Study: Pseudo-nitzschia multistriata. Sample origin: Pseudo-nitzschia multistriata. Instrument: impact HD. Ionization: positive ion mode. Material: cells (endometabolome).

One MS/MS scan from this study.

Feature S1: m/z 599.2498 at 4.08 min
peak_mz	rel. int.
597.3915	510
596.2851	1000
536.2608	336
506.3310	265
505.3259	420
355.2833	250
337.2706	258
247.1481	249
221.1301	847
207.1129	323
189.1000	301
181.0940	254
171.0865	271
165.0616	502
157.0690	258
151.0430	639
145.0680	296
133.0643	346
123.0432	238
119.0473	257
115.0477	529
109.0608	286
Low-mass fragments fit 133.0643 C9H9O+. Formula: undetermined. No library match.
